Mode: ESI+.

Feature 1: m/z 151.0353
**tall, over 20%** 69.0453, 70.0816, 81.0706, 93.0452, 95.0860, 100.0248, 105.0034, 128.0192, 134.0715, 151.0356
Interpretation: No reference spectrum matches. No formula scored well. tR 8.3 min.

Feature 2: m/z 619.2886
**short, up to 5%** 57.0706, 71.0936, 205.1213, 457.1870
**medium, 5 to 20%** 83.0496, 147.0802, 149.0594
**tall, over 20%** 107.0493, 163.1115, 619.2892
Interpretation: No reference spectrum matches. Formula candidates: C34H44NaO9+ 0.30; C36H43O9+ 0.16. Small ions: 83.0496 C5H7O+. tR 10.5 min.

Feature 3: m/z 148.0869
**medium, 5 to 20%** 68.0500 [C4H6N+ (C4H4N2 lost)], 95.0604 [C5H7N2+ (C3H3N lost)]
**tall, over 20%** 67.0297 [C3H3N2+ (C5H7N lost)], 81.0452 [C4H5N2+ (C4H5N lost)], 106.0402 [C5H4N3+ (C3H6 lost)], 107.0605 [C6H7N2+ (C2H3N lost)], 108.0561 [C5H6N3+ (C3H4 lost)], 108.0686 [C6H8N2+•], 122.0714 [C6H8N3+ (C2H2 lost)], 140.0817
Interpretation: Tentative composition C8H10N3+. tR 10.1 min.

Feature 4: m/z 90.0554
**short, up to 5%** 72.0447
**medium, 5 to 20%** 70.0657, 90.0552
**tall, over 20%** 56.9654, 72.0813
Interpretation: Ion formula C3H8NO2+; adduct and structure open. Some main peaks are unassigned, so the spectrum may be mixed. tR 4.6 min.

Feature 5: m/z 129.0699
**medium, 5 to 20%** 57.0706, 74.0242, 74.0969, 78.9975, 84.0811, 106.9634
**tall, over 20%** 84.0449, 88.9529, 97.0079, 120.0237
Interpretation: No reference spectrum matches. No formula scored well. tR 5.2 min.

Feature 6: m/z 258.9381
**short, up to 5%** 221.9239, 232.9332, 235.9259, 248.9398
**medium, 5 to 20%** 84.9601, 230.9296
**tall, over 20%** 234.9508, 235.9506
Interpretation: Reads as inorganic or metal-containing ion. tR 2.9 min.

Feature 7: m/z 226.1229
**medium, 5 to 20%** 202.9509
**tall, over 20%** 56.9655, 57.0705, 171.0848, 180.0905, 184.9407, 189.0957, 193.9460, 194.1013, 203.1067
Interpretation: Tentative composition C15H16NO+. The call may need more than this one scan. Some main peaks are unassigned, so the spectrum may be mixed. tR 6.5 min.

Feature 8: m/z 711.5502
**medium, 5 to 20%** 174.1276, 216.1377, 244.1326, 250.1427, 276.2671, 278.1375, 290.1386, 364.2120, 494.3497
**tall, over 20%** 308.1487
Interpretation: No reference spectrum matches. Formula candidates: C40H75N2O8+ 0.09. Small ions: 174.1276 C12H16N+. tR 9.6 min.

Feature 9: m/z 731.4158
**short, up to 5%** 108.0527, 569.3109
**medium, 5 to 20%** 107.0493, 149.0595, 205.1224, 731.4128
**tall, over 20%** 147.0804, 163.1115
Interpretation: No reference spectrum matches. Formula candidates: C44H59O9+ 0.25. tR 10.5 min.

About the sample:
Mass spectrometer: Q Exactive Plus
Study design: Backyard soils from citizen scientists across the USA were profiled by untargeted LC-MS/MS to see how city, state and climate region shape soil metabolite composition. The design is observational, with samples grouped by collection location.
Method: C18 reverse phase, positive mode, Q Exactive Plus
Setting: city
State: OK
Extract: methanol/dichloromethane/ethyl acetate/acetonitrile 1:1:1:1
Material: backyard soil
Title: Universtiy of Oklahoma USA soils 2019
Repository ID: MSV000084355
